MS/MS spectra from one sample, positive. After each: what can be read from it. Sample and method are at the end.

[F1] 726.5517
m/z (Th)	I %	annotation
95.0889	11
98.0634	5
105.0691	12	C8H9+
109.1029	9
121.0988	7
131.0862	12	C10H11+
145.1026	19
147.1179	8	C11H15+
149.1351	6
159.1162	12	C12H15+
163.1110	6	C11H15O+
173.1296	8
191.1757	6
193.1934	12
245.2270	36	C18H29+
257.2249	51
258.2279	7
259.2341	6
262.2549	7
272.2553	20
273.2218	8	C19H29O+
274.2523	100	C19H32N+
275.2372	76	C19H31O+
276.2437	17
290.2473	8	C19H32NO+
292.2611	20
293.2660	6
314.2692	9	C18H36NO3+
322.2731	8
336.2890	7	C21H38NO2+
352.2831	7
528.4763	27
529.4808	9
530.4854	8
546.4860	17
547.4863	6	C39H63O+
What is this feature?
Ion C41H76NO9+, likely [M+H]+ of C41H75NO9; structure open. RT = 482 s

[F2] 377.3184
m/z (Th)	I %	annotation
95.0886	2
107.0864	5	C8H11+
109.1030	4
121.1016	7	C9H13+
135.1158	3
142.0790	8
145.1014	3
149.1326	11	C11H17+
155.0869	4
157.1015	100	C12H13+
158.1045	15
159.1169	62	C12H15+
160.1223	7
163.1471	2
171.1157	11
173.1332	5	C13H17+
183.1159	4
185.1314	3
197.1317	10	C15H17+
199.1532	4
209.1314	4
211.1481	7	C16H19+
223.1506	3
225.1653	2
237.1582	4
238.1702	2
250.1700	3
251.1756	8
252.1845	4
253.1944	7	C19H25+
375.2972	4
377.3194	54	C28H41+ (precursor)
Best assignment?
Tentative composition C28H41+. RT = 483 s

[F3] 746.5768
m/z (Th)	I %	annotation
96.0788	8
97.1019	11	C7H13+
123.0815	9	C8H11O+
159.1169	9	C12H15+
161.1317	8
163.1510	8
175.1470	8
184.0737	23	C9H12O4+•
205.1960	14	C15H25+
223.2020	8
255.2574	8
259.2424	37	C19H31+
260.2498	15	C19H32+•
264.2751	9
265.2498	9
272.2593	69	C16H34NO2+
273.2671	12
275.2040	10
276.2679	51	C19H34N+
277.2561	32
282.2771	27
283.2861	9
294.2759	100
295.2791	14
310.2723	10
313.2858	13
382.3306	9
530.4927	14
531.4943	13
548.5006	30
549.5068	14
566.5143	32	C35H68NO4+
567.5157	20	C39H67O2+
573.4813	12
603.5460	11
606.5536	8
What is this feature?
Ion formula C41H80NO10+; adduct and structure open. RT = 485 s

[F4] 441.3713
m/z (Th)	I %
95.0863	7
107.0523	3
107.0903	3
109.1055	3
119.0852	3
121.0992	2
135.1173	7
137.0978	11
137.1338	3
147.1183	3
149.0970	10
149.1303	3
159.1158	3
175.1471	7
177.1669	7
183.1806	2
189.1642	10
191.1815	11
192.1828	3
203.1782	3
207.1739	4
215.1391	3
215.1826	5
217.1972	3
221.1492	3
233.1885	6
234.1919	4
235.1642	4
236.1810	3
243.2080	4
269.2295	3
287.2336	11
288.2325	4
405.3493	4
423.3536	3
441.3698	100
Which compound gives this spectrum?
Low-mass fragments fit 135.1173 C10H15+, 119.0852 C9H11+. Formula: undetermined. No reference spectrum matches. RT = 491 s

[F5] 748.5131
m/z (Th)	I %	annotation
95.0855	8	C7H11+
109.1011	25	C8H13+
121.1010	13	C9H13+
135.1142	10
145.1021	11	C11H13+
147.1196	11
173.1319	8	C13H17+
175.1466	11
180.1381	31	C11H18NO+
184.0704	14
193.1233	8	C12H17O2+
199.1504	9
229.1412	14
235.1665	8
239.2368	14	C16H31O+
261.2206	12
264.1381	9	C18H18NO+
277.2170	11	C18H29O2+
278.1169	8
296.1226	7
313.2706	19
314.2715	18
317.2475	13	C21H33O2+
320.2549	9
335.2579	7	C21H35O3+
340.3931	100	C23H50N+
341.3974	31
352.1480	23
421.2505	8
467.3730	15	C28H51O5+
573.4894	100	C37H65O4+
574.4926	34
575.4979	11
589.4810	15
603.5349	7
659.5101	7
Annotation?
Tentative composition C39H75NO10P+. A better scan would help confirm this. RT = 493 s

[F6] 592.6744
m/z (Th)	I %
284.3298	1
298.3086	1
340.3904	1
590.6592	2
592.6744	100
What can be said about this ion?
Ion formula C41H86N+; adduct and structure open. A better scan would help confirm this. RT = 496 s

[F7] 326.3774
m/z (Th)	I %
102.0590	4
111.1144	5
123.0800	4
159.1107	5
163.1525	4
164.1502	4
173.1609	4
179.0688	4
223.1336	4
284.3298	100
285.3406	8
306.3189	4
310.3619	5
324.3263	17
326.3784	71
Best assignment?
Ion formula C22H48N+; adduct and structure open. A better scan would help confirm this. RT = 497 s

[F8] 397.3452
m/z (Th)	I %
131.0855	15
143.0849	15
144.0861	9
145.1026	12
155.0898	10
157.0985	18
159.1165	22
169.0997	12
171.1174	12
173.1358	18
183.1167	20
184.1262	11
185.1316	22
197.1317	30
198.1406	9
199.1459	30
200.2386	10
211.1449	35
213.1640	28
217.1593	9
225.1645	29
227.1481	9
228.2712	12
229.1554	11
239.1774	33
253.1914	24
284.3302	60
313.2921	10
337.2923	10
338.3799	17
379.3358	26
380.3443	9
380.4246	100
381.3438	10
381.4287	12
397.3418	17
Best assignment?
Ion formula C28H45O+; adduct and structure open. A better scan would help confirm this. RT = 499 s

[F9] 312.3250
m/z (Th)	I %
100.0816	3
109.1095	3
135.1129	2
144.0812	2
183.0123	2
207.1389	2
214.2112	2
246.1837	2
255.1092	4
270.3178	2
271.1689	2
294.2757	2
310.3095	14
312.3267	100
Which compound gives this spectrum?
Tentative composition C20H42NO+. A better scan would help confirm this. RT = 501 s

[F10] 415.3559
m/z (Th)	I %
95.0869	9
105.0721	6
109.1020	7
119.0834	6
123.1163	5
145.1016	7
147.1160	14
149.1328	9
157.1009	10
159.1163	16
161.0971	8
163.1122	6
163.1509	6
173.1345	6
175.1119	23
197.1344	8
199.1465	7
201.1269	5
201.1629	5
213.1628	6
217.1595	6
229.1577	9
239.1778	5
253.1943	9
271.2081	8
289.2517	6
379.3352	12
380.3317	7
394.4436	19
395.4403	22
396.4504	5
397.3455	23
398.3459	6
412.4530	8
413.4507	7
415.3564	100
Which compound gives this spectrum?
Ion C28H47O2+, likely [M+H]+ of C28H46O2; structure open. RT = 502 s

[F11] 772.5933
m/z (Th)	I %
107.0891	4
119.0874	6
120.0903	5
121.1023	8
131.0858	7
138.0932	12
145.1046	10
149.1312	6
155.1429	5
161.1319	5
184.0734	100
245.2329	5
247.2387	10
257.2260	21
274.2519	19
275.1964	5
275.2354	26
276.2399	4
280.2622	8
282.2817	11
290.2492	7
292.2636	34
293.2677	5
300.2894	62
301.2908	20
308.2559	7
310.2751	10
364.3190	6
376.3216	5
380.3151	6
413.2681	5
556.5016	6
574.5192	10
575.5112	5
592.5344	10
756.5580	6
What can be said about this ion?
Low-mass fragments fit 155.1429 C10H19O+, 131.0858 C10H11+. Formula: undetermined. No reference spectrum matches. RT = 503 s

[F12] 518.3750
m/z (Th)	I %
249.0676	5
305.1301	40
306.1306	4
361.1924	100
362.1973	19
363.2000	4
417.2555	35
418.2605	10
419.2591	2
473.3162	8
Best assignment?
Ranked ion formulas (unconfirmed): C31H53NO3P+ (score 0.16, explains 64%). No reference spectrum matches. RT = 508 s

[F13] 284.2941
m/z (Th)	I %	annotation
95.0871	1
96.0825	1
97.1043	2
98.0981	2
109.1039	1
111.1198	1
112.1138	2
126.1290	1
168.1756	1
182.1911	1
210.2190	1
211.2182	1
224.2381	1
238.2579	1
252.2661	1
266.2842	19	C18H36N+ (H2O lost)
267.2875	4
284.2943	100	C18H38NO+ (precursor)
What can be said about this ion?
Tentative composition C18H38NO+. A better scan would help confirm this. RT = 511 s

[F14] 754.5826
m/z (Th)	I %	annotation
95.0861	8	C7H11+
105.0712	7
109.1025	10
119.0875	10
131.0860	21	C10H11+
133.1018	8	C10H13+
135.1184	7
145.1024	19
159.1181	17
184.0731	11	C9H12O4+•
191.1796	9	C14H23+
193.1949	11	C14H25+
231.2093	10
245.2257	35	C18H29+
246.2295	8
257.2260	62	C19H29+
258.2282	13
262.2533	7	C18H32N+
273.2187	7
274.2521	100
275.2375	81	C19H31O+
276.2387	14
290.2491	7	C19H32NO+
292.2633	31	C19H34NO+
300.2870	10
354.4111	31	C24H52N+
355.4106	11
364.3166	9
380.3182	7
556.5090	21	C37H66NO2+
557.5158	11	C34H69O5+
558.5269	9	C37H68NO2+
574.5182	23	C37H68NO3+
575.5191	9
736.5754	10	C43H78NO8+ (H2O lost)
737.5740	6
What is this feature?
Ion formula C43H80NO9+; adduct and structure open. Likely class: Sphingolipids. RT = 511 s

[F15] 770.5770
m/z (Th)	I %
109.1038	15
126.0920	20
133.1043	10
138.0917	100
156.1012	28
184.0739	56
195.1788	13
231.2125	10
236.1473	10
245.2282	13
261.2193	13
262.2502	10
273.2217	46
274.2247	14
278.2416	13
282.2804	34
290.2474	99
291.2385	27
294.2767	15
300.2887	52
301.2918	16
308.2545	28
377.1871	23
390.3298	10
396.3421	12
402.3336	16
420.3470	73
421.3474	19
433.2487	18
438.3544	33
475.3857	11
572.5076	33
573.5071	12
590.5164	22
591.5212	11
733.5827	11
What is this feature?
Losses from the precursor: C6H12O6 to 590.5164. Low-mass fragments fit 138.0917 C8H12NO+, 126.0920 C7H12NO+. Formula: undetermined. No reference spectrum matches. RT = 511 s

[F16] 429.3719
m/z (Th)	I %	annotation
95.0878	67
105.0711	34
107.0876	67
109.1029	52
119.0863	53	C9H11+
121.1019	41	C9H13+
123.1178	37	C9H15+
131.0874	42
133.1013	65	C10H13+
135.1189	73
143.0888	32
145.1025	81
147.1166	100	C11H15+
149.1339	34
151.1118	29	C10H15O+
157.1013	86	C12H13+
159.1179	80	C12H15+
161.1319	44	C12H17+
171.1164	69	C13H15+
173.1335	61	C13H17+
175.1137	73
175.1490	32	C13H19+
177.1276	33	C12H17O+
183.1190	29
185.1321	35	C14H17+
187.1491	36	C14H19+
189.1263	39
199.1481	44	C15H19+
211.1461	46
213.1642	49	C16H21+
225.1644	38	C17H21+
239.1801	31
253.1937	48
393.3496	58
411.3614	66	C29H47O+ (H2O lost)
412.3674	28
Best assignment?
Ion formula C29H49O2+; adduct and structure open. A better scan would help confirm this. RT = 513 s

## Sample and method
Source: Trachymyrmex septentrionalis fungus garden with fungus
Acquired on: maXis
Extract: dichloromethane-methanol 2:1
Material: fungus garden
Strain: JKS1884
Method: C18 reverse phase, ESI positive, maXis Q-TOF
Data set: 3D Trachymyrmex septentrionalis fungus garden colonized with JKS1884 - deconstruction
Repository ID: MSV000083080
